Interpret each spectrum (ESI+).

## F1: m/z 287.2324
tall, >30%: 184.1693 [C11H22NO+ (*CCCNC(=O)CCCCCCC)]
medium, 5-30%: 127.1115 [C8H15O+ (*C(=O)CCCCCCC)] / 185.1718
short, <5%: 109.0993 / 186.1745
ID: Likely carboxymethyl-dimethyl-[3-(octanoylamino)propyl]azanium, CCCCCCCC(=O)NCCC[N+](C)(C)CC(=O)[O-] (C15H30N2O3, [M+H]+). Confidence 0.82. Retention 4.4 min.
Possible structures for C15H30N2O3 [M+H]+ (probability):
  0.82 carboxymethyl-dimethyl-[3-(octanoylamino)propyl]azanium, CCCCCCCC(=O)NCCC[N+](C)(C)CC(=O)[O-]
  0.18 not listed

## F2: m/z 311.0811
tall, >30%: 108.0444 [C6H6NO+] / 156.0114 [C6H6NO2S+ (*S(=O)(=O)c1ccc(N)cc1)] / 156.0768 [C6H10N3O2+ (*Nc1cc(OC)nc(OC)n1)]
medium, 5-30%: 92.0508 [C6H6N+ (*c1ccc(N)cc1)] / 141.0523 / 154.0607 [C6H8N3O2+ (*Nc1cc(OC)nc(OC)n1)] / 155.0677 / 157.0803 / 173.0579 / 218.0220 / 230.0787 / 245.1021 [C12H13N4O2+ (loss of H2O2S)] / 311.0801 [C12H15N4O4S+ precursor]
short, <5%: 109.0469 / 124.0497 / 127.0489 [C5H7N2O2+ (loss of C7H8N2O2S)] / 157.0142 / 157.0485
ID: Likely Sulfadimethoxine, COc1cc(NS(=O)(=O)c2ccc(N)cc2)nc(OC)n1 (C12H14N4O4S, [M+H]+). Class: Benzene and substituted derivatives. Confidence 0.78. Retention 4.6 min.
Possible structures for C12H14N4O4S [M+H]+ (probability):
  0.78 Sulfadimethoxine, COc1cc(NS(=O)(=O)c2ccc(N)cc2)nc(OC)n1
  0.09 sulphamoprine, COc1cc(OC)nc(NS(=O)(=O)c2ccc(N)cc2)n1
  0.05 Sulfadoxine, COc1ncnc(NS(=O)(=O)c2ccc(N)cc2)c1OC
  0.08 not listed

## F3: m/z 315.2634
tall, >30%: 212.2004 [C13H26NO+ (loss of C4H9NO2)]
medium, 5-30%: 155.1429 [C10H19O+ (loss of C7H16N2O2)] / 213.2033
ID: [M+H]+ of C17H34N2O3; best candidate, uncertain: 2-[3-(decanoylamino)propyl-dimethylazaniumyl]acetate, CCCCCCCCCC(=O)NCCC[N+](C)(C)CC(=O)[O-]. Confidence 0.54. Retention 5.3 min.
Possible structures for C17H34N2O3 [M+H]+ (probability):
  0.54 2-[3-(decanoylamino)propyl-dimethylazaniumyl]acetate, CCCCCCCCCC(=O)NCCC[N+](C)(C)CC(=O)[O-]
  0.46 not listed

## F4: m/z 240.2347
tall, >30%: 240.2316 [C15H30NO+ precursor]
medium, 5-30%: 128.9801 / 183.1743 [C12H23O+ (loss of C3H7N)]
short, <5%: 109.1001 [C8H13+ (loss of C7H17NO)] / 140.9908 / 159.1103 / 165.1653 [C12H21+ (loss of C3H9NO)] / 184.1801
ID: Tentative composition C15H30NO+. Confidence 0.72. Retention 6.2 min.

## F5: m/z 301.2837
tall, >30%: 240.2315 [C15H30NO+ (loss of C2H7NO)]
medium, 5-30%: 183.1729 [C12H23O+ (loss of C5H14N2O)] / 241.2336
short, <5%: 242.2349
ID: Tentatively lauramidopropyl dimethylamine oxide, CCCCCCCCCCCC(=O)NCCC[N+](C)(C)[O-] or a related isomer (C17H36N2O2, [M+H]+). Class: Fatty Acyls. Confidence 0.61. Retention 6.3 min.
Possible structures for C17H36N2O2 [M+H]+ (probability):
  0.61 lauramidopropyl dimethylamine oxide, CCCCCCCCCCCC(=O)NCCC[N+](C)(C)[O-]
  0.39 not listed

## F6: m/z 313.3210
tall, >30%: 268.2633 [C17H34NO+ (loss of C2H7N)]
medium, 5-30%: 211.2046 [C14H27O+ (loss of C5H14N2)] / 269.2668 / 313.3203 [C19H41N2O+ precursor]
short, <5%: 95.0843 / 111.1160
ID: Likely N-[3-(dimethylamino)propyl]tetradecanamide, CCCCCCCCCCCCCC(=O)NCCCN(C)C or a close isomer (C19H40N2O, [M+H]+). Class: Fatty Acyls. Confidence 0.81. Retention 7.1 min.
Possible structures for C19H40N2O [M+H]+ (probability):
  0.81 N-[3-(dimethylamino)propyl]tetradecanamide, CCCCCCCCCCCCCC(=O)NCCCN(C)C
  0.19 not listed

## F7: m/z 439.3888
tall, >30%: 320.2932 [C21H38NO+ (loss of C5H13NO2)]
medium, 5-30%: 321.2950 / 391.1451 / 409.1480
ID: Tentative composition C26H51N2O3+. Confidence 0.50. Retention 7.2 min.
Possible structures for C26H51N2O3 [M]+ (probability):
  0.27 CCCCCC=CCC=CCCCCCCCC(=O)NCCC[N+](C)(C)CC(O)CO
  0.73 not listed

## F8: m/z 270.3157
tall, >30%: 158.1902 [C10H24N+ (loss of C8H16)] / 270.3149 [C18H40N+ precursor]
short, <5%: 156.1749 [C10H22N+ (loss of C8H18)] / 159.1938
ID: Likely Dimethyldioctylammonium, CCCCCCCC[N+](C)(C)CCCCCCCC (C18H40N, [M]+). Confidence 0.83. Retention 7.4 min.
Possible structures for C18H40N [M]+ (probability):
  0.83 Dimethyldioctylammonium, CCCCCCCC[N+](C)(C)CCCCCCCC
  0.17 not listed

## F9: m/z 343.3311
tall, >30%: 282.2787 [C18H36NO+ (loss of C2H7NO)]
medium, 5-30%: 255.2312 [C16H31O2+ (loss of C4H12N2)] / 283.2833 / 326.3045 [C20H40NO2+ (loss of NH3)]
short, <5%: 256.2343 / 284.2854 / 327.3082 / 343.3315 [C20H43N2O2+ precursor]
ID: Likely formula C20H42N2O2 ([M+H]+, ion C20H43N2O2+). Confidence 0.99. Retention 7.5 min.
Possible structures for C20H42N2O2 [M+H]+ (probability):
  0.30 N-[2-(2-hydroxyethylamino)ethyl]hexadecanamide, CCCCCCCCCCCCCCCC(=O)NCCNCCO
  0.09 CCCCCCCCCCCCCCCC(=O)N(CCN)CCO (in silico)
  0.61 not listed

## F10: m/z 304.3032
tall, >30%: 212.2377 [C14H30N+ (loss of C7H8)] / 304.3010 [C21H38N+ precursor]
medium, 5-30%: 91.0550 [C7H7+] / 213.2397
short, <5%: 92.0576
ID: Tentative composition C21H38N+. Confidence 0.79. Retention 7.6 min.

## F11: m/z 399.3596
tall, >30%: 296.2962 [C19H38NO+ (loss of C4H9NO2)]
medium, 5-30%: 297.2982
ID: Likely pendecamaine, CCCCCCCCCCCCCCCC(=O)NCCC[N+](C)(C)CC(=O)[O-] or a close isomer (C23H46N2O3, [M+H]+). Class: Carboxylic acids and derivatives. Confidence 0.80. Retention 7.7 min.
Possible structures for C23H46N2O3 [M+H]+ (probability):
  0.80 pendecamaine, CCCCCCCCCCCCCCCC(=O)NCCC[N+](C)(C)CC(=O)[O-]
  0.20 not listed

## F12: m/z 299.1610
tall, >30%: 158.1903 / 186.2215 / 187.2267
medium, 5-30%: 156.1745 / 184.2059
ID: Tentative composition C19H23O3+. May be an in-source fragment. Retention 8.0 min.

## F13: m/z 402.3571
tall, >30%: 283.2627 [C18H35O2+ (loss of C5H13NO2)]
medium, 5-30%: 284.2660 / 402.3558 [C23H48NO4+ precursor]
short, <5%: 285.2697
ID: Likely 2-hexadecanoyloxyethyl-bis(2-hydroxyethyl)-methylazanium, CCCCCCCCCCCCCCCC(=O)OCC[N+](C)(CCO)CCO or a close isomer (C23H48NO4, [M]+). Confidence 0.70. Retention 8.1 min.
Possible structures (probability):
  0.70 2-hexadecanoyloxyethyl-bis(2-hydroxyethyl)-methylazanium, CCCCCCCCCCCCCCCC(=O)OCC[N+](C)(CCO)CCO as [M]+
  0.03 2-[2-[2-(methylamino)ethoxy]ethoxy]ethyl hexadecanoate, CCCCCCCCCCCCCCCC(=O)OCCOCCOCCNC as [M+H]+
  0.27 not listed

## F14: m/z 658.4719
tall, >30%: 227.2001 [C14H27O2+]
medium, 5-30%: 133.0867 / 228.2044 / 561.3924
short, <5%: 177.1132 / 309.2819 [C20H37O2+] / 658.4691 [C32H68NO12+ precursor]
ID: Likely CCCCCCCCCCCC(=O)OCCOCCOCCOCCOCCOCCOCCOCCOCCOCCO or a close isomer (C32H64O12, [M+NH4]+). Confidence 0.74. Retention 8.2 min.
Possible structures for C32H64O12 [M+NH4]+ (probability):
  0.74 CCCCCCCCCCCC(=O)OCCOCCOCCOCCOCCOCCOCCOCCOCCOCCO
  0.26 not listed

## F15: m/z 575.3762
tall, >30%: 575.3760 [C28H56NaO10+ precursor]
short, <5%: 227.1986 [C14H27O2+] / 228.2072 / 229.2065 / 375.2022 [C16H32NaO8+]
ID: Tentative composition C28H56NaO10+. This scan alone may not settle the call. Confidence 0.70. Retention 8.2 min.
Possible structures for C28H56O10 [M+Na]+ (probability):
  0.24 CCCCCCCCCCCC(=O)OCCOCCOCCOCCOCCOCCOCCOCCO
  0.76 not listed

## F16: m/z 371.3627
tall, >30%: 283.2629 [C18H35O2+ (loss of C4H12N2)] / 310.3097 [C20H40NO+ (loss of C2H7NO)]
medium, 5-30%: 284.2647 / 311.3131 / 354.3363 [C22H44NO2+ (loss of NH3)]
short, <5%: 285.2696 / 312.3116 / 355.3408
ID: Likely formula C22H46N2O2 ([M+H]+, ion C22H47N2O2+). Confidence 0.98. Retention 8.3 min.
Possible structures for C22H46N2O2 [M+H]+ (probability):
  0.30 N-[2-(2-hydroxyethylamino)ethyl]octadecanamide, CCCCCCCCCCCCCCCCCC(=O)NCCNCCO
  0.03 N-(2-aminoethyl)-N-(2-hydroxyethyl)octadecanamide, CCCCCCCCCCCCCCCCCC(=O)N(CCN)CCO
  0.67 not listed

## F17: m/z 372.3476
tall, >30%: 283.2621 [C18H35O2+ (loss of C4H11NO)] / 310.3093 [C20H40NO+ (loss of C2H6O2)]
medium, 5-30%: 284.2654 / 285.2708 / 311.3132 / 354.3336 [C22H44NO2+ (loss of H2O)] / 355.3351 / 372.3457 [C22H46NO3+ precursor]
short, <5%: 312.3155
ID: Likely formula C22H45NO3 ([M+H]+, ion C22H46NO3+). Confidence 0.82. Retention 8.3 min.
Possible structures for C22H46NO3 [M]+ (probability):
  0.11 2-hexadecanoyloxyethyl-(2-hydroxyethyl)-dimethylazanium, CCCCCCCCCCCCCCCC(=O)OCC[N+](C)(C)CCO
  0.89 not listed

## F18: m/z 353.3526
tall, >30%: 353.3525 [C22H45N2O+ precursor]
medium, 5-30%: 324.3236 [C21H42NO+ (loss of CH3N)]
short, <5%: 97.0745 [C5H9N2+] / 141.1037 [C7H13N2O+] / 309.3266 [C20H41N2+ (loss of C2H4O)]
ID: Likely formula C22H44N2O ([M+H]+, ion C22H45N2O+). Confidence 0.75. Retention 8.5 min.
Possible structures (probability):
  0.43 2-(2-heptadecyl-4,5-dihydroimidazol-1-yl)ethanol, CCCCCCCCCCCCCCCCCC1=NCCN1CCO as [M+H]+
  0.04 CCCCCCCCCCCCCCCC1=NCC[N+]1(CC)CCO as [M]+
  0.53 not listed

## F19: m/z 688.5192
tall, >30%: 133.0859 / 177.1117
medium, 5-30%: 134.0886 / 161.1150 / 169.1938 [C12H25+] / 175.0962 [C8H15O4+] / 178.1169 / 213.2220 [C14H29O+] / 221.1382 [C10H21O5+] / 257.2455 [C16H33O2+] / 258.2520 / 265.1649 [C12H25O6+] / 301.2736 [C18H37O3+] / 397.2455 / 503.3063 [C22H47O12+ (loss of C12H27N)] / 504.3056 [C21H46NO12+ (loss of C13H28)] / 671.4930 [C34H71O12+ (loss of NH3)] / 688.5190 [C34H74NO12+ precursor]
ID: Tentatively CCCCCCCCCCCCOCCOCCOCCOCCOCCOCCOCCOCCOCCOCCOCCO or a related isomer (C34H70O12, [M+NH4]+). Class: Organooxygen compounds. Confidence 0.61. Retention 8.5 min.
Possible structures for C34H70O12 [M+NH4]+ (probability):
  0.61 CCCCCCCCCCCCOCCOCCOCCOCCOCCOCCOCCOCCOCCOCCOCCO
  0.39 not listed

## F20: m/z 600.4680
tall, >30%: 133.0861 / 169.1953 [C12H25+] / 177.1119
medium, 5-30%: 117.0917 [C6H13O2+] / 134.0881 / 170.1977 / 175.0981 [C8H15O4+] / 178.1145 / 213.2213 [C14H29O+] / 221.1386 [C10H21O5+] / 257.2454 [C16H33O2+] / 258.2521 / 265.1651 [C12H25O6+] / 301.2717 [C18H37O3+] / 415.2522 [C18H39O10+ (loss of C12H27N)] / 583.4387 [C30H63O10+ (loss of NH3)] / 584.4366 [C29H62NO10+ (loss of CH4)] / 600.4675 [C30H66NO10+ precursor]
ID: Tentatively Polidocanol, CCCCCCCCCCCCOCCOCCOCCOCCOCCOCCOCCOCCOCCO or a related isomer (C30H62O10, [M+NH4]+). Confidence 0.58. Retention 8.6 min.
Possible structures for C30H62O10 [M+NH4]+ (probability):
  0.58 Polidocanol, CCCCCCCCCCCCOCCOCCOCCOCCOCCOCCOCCOCCOCCO
  0.42 not listed

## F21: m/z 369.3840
tall, >30%: 324.3263 [C21H42NO+ (loss of C2H7N)]
medium, 5-30%: 325.3289 / 369.3817 [C23H49N2O+ precursor]
short, <5%: 326.3311
ID: Likely Stearamidopropyl dimethylamine, CCCCCCCCCCCCCCCCCC(=O)NCCCN(C)C or a close isomer (C23H48N2O, [M+H]+). Confidence 0.80. Retention 8.6 min.
Possible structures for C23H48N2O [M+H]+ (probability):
  0.80 Stearamidopropyl dimethylamine, CCCCCCCCCCCCCCCCCC(=O)NCCCN(C)C
  0.20 not listed

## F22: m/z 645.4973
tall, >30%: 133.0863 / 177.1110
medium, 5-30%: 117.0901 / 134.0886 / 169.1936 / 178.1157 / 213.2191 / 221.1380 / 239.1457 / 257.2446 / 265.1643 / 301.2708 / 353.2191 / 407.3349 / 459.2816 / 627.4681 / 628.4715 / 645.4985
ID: By mass alone: 169.1936 C12H25+. Tentative formulas, best first: C35H69N2O8+ (91% of fragment height). Retention 8.6 min.

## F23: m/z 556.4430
tall, >30%: 133.0866 / 169.1930 [C12H25+] / 177.1115 / 213.2188 [C14H29O+]
medium, 5-30%: 113.1316 [C8H17+] / 117.0908 [C6H13O2+] / 134.0894 / 170.1965 / 178.1130 / 221.1365 [C10H21O5+] / 257.2476 [C16H33O2+] / 265.1612 / 301.2730 [C18H37O3+] / 371.2279 [C16H35O9+ (loss of C12H27N)] / 372.2330 / 539.4136 [C28H59O9+ (loss of NH3)] / 540.4152 [C27H58NO9+ (loss of CH4)] / 556.4388 [C28H62NO9+ precursor]
ID: Tentatively Octaethylene glycol monododecyl ether, CCCCCCCCCCCCOCCOCCOCCOCCOCCOCCOCCOCCO or a related isomer (C28H58O9, [M+NH4]+). Confidence 0.60. Retention 8.6 min.
Possible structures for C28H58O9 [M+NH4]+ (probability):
  0.60 Octaethylene glycol monododecyl ether, CCCCCCCCCCCCOCCOCCOCCOCCOCCOCCOCCOCCO
  0.40 not listed

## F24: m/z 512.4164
tall, >30%: 133.0858 / 169.1955 [C12H25+] / 177.1124 / 327.2014 [C14H31O8+ (loss of C12H27N)]
medium, 5-30%: 117.0916 [C6H13O2+] / 134.0906 / 151.0967 [C6H15O4+] / 178.1161 / 195.1209 [C8H19O5+] / 213.2185 / 221.1380 [C10H21O5+] / 239.1498 [C10H23O6+] / 257.2449 [C16H33O2+] / 283.1761 [C12H27O7+] / 301.2709 / 302.2786 / 495.3860 [C26H55O8+ (loss of NH3)] / 496.3882 [C25H54NO8+ (loss of CH4)]
ID: Tentatively Dodecylheptaglycol, CCCCCCCCCCCCOCCOCCOCCOCCOCCOCCOCCO or a related isomer (C26H54O8, [M+NH4]+). Confidence 0.64. Retention 8.7 min.
Possible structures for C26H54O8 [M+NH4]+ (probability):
  0.64 Dodecylheptaglycol, CCCCCCCCCCCCOCCOCCOCCOCCOCCOCCOCCO
  0.36 not listed

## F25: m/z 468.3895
tall, >30%: 133.0852 / 177.1120 / 283.1737 [C12H27O7+ (loss of C12H27N)]
medium, 5-30%: 89.0596 / 134.0883 / 169.1948 [C12H25+] / 178.1142 / 195.1212 [C8H19O5+] / 213.2217 [C14H29O+] / 221.1382 / 239.1493 [C10H23O6+] / 257.2469 [C16H33O2+] / 284.1818 / 301.2723 / 451.3632 [C24H51O7+ (loss of NH3)]
short, <5%: 117.0913 [C6H13O2+] / 152.0958
ID: Tentatively Hexaethylene glycol monododecyl ether, CCCCCCCCCCCCOCCOCCOCCOCCOCCOCCO or a related isomer (C24H50O7, [M+NH4]+). Class: Organooxygen compounds. Confidence 0.54. Retention 8.7 min.
Possible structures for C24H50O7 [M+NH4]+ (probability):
  0.54 Hexaethylene glycol monododecyl ether, CCCCCCCCCCCCOCCOCCOCCOCCOCCOCCO
  0.46 not listed

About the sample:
Organism listed for the study: Homo sapiens
Instrument: maXis
Sample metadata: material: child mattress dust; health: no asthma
Dataset: Mattress Dust
